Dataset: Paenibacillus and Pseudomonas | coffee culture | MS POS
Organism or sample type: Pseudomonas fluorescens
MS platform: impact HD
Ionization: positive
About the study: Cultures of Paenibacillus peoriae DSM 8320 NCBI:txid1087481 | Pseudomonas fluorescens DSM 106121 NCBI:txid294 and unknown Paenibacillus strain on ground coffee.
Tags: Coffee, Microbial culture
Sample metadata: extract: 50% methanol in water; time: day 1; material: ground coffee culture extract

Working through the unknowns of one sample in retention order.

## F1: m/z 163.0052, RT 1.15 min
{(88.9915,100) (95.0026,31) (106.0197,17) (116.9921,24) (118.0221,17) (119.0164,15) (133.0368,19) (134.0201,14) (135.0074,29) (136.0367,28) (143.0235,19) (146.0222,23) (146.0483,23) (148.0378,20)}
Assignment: Likely metal adduct ion. Confidence 0.54.

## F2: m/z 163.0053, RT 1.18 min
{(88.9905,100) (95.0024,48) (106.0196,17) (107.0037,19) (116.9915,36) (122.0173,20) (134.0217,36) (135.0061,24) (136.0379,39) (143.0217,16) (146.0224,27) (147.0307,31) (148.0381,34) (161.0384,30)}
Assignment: Likely calcium adduct ion: CaC2H8N4Cl+. Confidence 0.50.

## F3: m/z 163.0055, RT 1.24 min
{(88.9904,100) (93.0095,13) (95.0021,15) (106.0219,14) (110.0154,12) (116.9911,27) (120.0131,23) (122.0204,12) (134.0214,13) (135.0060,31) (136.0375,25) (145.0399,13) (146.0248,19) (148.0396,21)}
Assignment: Likely metal adduct ion. Confidence 0.54.

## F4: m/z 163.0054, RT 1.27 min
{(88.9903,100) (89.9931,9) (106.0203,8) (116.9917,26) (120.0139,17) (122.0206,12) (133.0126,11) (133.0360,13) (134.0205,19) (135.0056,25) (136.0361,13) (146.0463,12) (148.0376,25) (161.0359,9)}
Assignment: Likely metal adduct ion. Confidence 0.54.

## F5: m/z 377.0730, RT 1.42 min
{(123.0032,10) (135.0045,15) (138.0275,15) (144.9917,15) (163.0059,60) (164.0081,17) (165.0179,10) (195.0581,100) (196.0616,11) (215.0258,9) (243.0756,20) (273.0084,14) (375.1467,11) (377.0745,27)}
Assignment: No confident match or formula.

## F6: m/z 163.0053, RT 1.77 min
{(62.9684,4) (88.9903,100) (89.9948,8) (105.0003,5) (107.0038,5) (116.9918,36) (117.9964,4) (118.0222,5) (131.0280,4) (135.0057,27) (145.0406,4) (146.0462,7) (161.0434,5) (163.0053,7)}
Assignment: Likely metal adduct ion. Confidence 0.52.

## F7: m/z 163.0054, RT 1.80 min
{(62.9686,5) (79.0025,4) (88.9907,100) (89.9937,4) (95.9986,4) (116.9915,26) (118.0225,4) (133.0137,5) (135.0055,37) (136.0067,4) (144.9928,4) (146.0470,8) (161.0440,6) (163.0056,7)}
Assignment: Likely metal adduct ion. Confidence 0.52.

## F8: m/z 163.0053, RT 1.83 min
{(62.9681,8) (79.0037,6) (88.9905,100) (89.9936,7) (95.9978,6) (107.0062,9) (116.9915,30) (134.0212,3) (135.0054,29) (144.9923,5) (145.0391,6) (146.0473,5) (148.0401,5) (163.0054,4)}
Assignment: Likely metal adduct ion. Confidence 0.52.

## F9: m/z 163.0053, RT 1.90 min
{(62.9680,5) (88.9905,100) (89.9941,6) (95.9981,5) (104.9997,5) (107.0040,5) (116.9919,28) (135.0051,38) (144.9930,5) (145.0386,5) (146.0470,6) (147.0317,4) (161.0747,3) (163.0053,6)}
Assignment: Likely metal adduct ion. Confidence 0.52.

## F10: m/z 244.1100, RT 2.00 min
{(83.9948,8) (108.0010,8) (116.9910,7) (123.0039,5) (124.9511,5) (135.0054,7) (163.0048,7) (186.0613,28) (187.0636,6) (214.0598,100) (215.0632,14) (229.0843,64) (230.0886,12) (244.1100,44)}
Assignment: Candidate ion formulas, none certain: C13H14N3O2+, score 0.14.

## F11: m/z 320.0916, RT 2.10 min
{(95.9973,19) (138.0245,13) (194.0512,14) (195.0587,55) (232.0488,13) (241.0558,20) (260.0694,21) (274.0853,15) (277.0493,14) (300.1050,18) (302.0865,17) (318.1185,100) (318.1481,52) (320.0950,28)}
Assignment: Precursor loses CH2O2 to 274.0853, C2H4O2 to 260.0694.

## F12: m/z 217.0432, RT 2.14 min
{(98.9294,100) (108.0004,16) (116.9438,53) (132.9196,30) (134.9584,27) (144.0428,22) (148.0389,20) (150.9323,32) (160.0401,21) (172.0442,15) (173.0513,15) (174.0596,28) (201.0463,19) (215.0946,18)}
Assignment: Likely inorganic or metal-containing ion. This scan alone may not settle the call. Confidence 0.76.

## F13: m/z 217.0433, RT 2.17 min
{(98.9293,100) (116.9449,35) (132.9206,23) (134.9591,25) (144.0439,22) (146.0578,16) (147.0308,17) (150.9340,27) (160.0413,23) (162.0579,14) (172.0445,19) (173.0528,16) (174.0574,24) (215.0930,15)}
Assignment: Likely inorganic or metal-containing ion. This scan alone may not settle the call. Confidence 0.77.

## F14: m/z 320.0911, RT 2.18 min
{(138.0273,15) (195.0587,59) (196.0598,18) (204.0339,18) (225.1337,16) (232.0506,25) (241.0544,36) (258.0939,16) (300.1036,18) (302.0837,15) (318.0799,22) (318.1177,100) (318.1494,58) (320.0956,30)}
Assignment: Not annotated.

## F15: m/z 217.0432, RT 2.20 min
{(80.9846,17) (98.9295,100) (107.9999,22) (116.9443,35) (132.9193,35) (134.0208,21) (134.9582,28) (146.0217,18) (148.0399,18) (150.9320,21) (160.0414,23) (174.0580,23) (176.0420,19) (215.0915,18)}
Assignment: Likely inorganic or metal-containing ion. This scan alone may not settle the call. Confidence 0.76.

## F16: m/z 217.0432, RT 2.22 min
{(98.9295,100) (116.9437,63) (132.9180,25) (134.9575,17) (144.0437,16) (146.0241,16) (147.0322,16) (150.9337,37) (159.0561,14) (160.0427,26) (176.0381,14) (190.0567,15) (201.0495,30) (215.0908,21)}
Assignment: Likely inorganic or metal-containing ion. This scan alone may not settle the call. Confidence 0.78.

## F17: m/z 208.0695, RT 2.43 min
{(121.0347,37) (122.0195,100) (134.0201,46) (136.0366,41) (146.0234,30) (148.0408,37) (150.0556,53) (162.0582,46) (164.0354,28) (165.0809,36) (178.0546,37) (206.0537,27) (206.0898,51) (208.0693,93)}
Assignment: No annotation.

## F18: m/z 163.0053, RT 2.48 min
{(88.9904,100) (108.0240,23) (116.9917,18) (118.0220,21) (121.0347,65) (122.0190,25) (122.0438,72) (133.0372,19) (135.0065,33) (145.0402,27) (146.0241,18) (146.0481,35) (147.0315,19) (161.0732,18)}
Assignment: Likely magnesium adduct ion: MgC5H5N3S+. Confidence 0.50.

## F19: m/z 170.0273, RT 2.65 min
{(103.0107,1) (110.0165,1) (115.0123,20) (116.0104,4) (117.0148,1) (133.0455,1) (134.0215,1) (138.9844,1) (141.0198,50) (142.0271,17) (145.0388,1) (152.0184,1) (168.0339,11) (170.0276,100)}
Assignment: Likely calcium adduct ion: CaC9H8N+. Confidence 0.57.

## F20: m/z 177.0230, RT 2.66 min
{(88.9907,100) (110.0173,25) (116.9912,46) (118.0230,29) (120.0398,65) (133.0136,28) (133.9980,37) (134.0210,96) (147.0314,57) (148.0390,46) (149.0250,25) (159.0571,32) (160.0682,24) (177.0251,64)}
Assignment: Likely calcium adduct ion: CaC5H12NOCl+. Confidence 0.59.

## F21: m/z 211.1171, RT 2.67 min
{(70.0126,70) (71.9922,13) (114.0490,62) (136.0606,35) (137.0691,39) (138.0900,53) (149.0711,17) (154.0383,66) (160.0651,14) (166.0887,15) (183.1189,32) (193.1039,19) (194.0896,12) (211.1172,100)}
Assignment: Precursor loses NH3 to 194.0896.

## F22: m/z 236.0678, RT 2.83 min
{(120.0029,26) (122.0187,14) (133.0130,17) (144.0446,9)(C9H6NO+) (146.0233,15) (147.0313,33)(C8H5NO2+•) (148.0032,100) (148.0391,24)(C8H6NO2+) (149.0098,25) (160.0393,8)(C9H6NO2+) (162.0577,53) (172.0441,18) (190.0567,73) (191.0608,8)}
Assignment: Ion formula probably C10H10N3O4+. The call may need more than this one scan. Confidence 0.54.

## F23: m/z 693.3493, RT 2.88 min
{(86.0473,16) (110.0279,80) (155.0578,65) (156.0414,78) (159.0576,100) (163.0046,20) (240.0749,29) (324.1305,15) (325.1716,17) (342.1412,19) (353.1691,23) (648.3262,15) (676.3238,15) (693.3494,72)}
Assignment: Precursor loses NH3 to 676.3238, CH3NO to 648.3262.

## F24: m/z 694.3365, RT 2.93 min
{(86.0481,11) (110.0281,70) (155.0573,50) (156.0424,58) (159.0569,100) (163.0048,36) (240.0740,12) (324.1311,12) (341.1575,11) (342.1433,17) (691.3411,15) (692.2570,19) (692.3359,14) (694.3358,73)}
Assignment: No confident match or formula.

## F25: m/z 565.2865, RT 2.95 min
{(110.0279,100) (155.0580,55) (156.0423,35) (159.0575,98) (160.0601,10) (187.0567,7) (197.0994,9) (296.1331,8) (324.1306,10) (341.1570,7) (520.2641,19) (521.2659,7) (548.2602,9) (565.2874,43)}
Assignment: Precursor loses CH3NO to 520.2641. Candidate ion formulas, none certain: C31H41N4O4S+, score 0.24.

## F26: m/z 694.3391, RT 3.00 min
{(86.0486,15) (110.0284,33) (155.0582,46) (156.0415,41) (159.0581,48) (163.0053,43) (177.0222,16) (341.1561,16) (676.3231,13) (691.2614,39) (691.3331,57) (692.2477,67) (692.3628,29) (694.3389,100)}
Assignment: Precursor loses H2O to 676.3231.

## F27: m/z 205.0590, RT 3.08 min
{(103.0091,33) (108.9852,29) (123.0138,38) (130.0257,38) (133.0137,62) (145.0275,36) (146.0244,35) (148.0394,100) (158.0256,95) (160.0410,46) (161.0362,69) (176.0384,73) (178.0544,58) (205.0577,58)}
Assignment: Precursor loses C2H5NO2 to 130.0257.

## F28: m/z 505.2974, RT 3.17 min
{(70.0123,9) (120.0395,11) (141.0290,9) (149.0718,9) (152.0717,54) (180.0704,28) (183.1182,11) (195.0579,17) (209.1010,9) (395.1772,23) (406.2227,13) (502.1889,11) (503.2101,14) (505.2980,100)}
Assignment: By mass alone: 152.0717 C8H10NO2+, 141.0290 C5H5N2O3+.

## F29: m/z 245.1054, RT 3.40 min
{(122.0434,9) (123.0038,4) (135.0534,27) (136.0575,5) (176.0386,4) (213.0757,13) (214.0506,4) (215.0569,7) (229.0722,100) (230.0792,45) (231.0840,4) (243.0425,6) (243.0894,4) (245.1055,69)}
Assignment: Candidate ion formulas, none certain: C12H13N4O2+, score 0.61. If right, neutral C12H12N4O2, [M+H]+. Assuming C12H13N4O2+: main product ions: 229.0722 C11H9N4O2+, 215.0569 C10H7N4O2+, 213.0757 C11H9N4O+.
